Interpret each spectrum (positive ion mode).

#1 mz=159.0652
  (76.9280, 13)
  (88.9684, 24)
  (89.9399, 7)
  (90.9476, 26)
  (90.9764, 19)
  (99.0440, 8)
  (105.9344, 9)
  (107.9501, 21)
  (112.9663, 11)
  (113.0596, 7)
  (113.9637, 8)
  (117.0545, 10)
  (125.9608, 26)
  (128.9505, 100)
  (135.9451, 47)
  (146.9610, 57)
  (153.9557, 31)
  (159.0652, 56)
Reads as inorganic or metal-containing ion. (p = 0.80). Retention 31 s.

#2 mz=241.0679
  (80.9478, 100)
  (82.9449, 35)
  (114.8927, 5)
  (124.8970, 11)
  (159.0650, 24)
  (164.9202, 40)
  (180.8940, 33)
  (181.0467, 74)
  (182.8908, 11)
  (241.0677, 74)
Composition C9H14NaO6+; not identified further. Some main peaks are unassigned, so the spectrum may be mixed. Retention 36 s.

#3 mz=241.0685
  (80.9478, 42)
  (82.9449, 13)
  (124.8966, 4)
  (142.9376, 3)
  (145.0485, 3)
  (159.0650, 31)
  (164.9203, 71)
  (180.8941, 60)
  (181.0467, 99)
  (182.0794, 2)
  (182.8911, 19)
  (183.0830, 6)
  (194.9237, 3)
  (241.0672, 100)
Likely triacetin, CC(=O)OCC(COC(C)=O)OC(C)=O (C9H14O6, [M+Na]+). Retention 42 s.

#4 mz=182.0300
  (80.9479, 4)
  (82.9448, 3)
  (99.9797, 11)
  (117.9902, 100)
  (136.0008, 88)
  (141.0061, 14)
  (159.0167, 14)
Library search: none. Candidate ion formulas, none certain: C5H12NO2S2+ (57% of fragment height). Retention 43 s.

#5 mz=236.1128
  (117.0543, 3)
  (120.9564, 2)
  (159.0650, 100) <C7H11O4+>
Likely triacetin, CC(=O)OCC(COC(C)=O)OC(C)=O (C9H14O6, [M+NH4]+). (p = 0.81). Retention 49 s.
Possible structures for C9H14O6 [M+NH4]+ (probability): triacetin, CC(=O)OCC(COC(C)=O)OC(C)=O: 0.81 | 1,1-diacetyloxypropan-2-yl acetate, CC(=O)OC(C)C(OC(C)=O)OC(C)=O: 0.04 | not listed: 0.15

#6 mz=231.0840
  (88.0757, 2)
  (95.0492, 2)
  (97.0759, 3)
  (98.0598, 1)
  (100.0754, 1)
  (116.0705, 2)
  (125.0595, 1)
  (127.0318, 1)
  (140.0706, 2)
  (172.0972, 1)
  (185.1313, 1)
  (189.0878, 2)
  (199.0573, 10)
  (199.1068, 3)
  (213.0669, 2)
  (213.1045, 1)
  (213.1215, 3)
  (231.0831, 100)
Ion formula probably C8H16NaO6+. This scan alone may not settle the call. Retention 52 s.

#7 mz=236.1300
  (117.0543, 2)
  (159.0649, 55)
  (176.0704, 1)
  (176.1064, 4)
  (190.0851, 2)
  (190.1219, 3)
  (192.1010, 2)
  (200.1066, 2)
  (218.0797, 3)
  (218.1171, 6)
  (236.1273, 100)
Ion C13H18NO3+, likely [M+H]+ of C13H17NO3; structure open. Retention 54 s.

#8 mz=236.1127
  (117.0541, 4)
  (159.0649, 100) <C7H11O4+>
  (176.1066, 7)
  (178.0856, 2)
  (190.0853, 4)
  (190.1218, 5)
  (192.1005, 3)
  (200.1069, 2)
  (218.0806, 6)
  (218.1171, 14)
Likely triacetin, CC(=O)OCC(COC(C)=O)OC(C)=O (C9H14O6, [M+NH4]+). (p = 0.81). Retention 55 s.
Possible structures for C9H14O6 [M+NH4]+ (probability): triacetin, CC(=O)OCC(COC(C)=O)OC(C)=O: 0.81 | 1,1-diacetyloxypropan-2-yl acetate, CC(=O)OC(C)C(OC(C)=O)OC(C)=O: 0.04 | not listed: 0.15
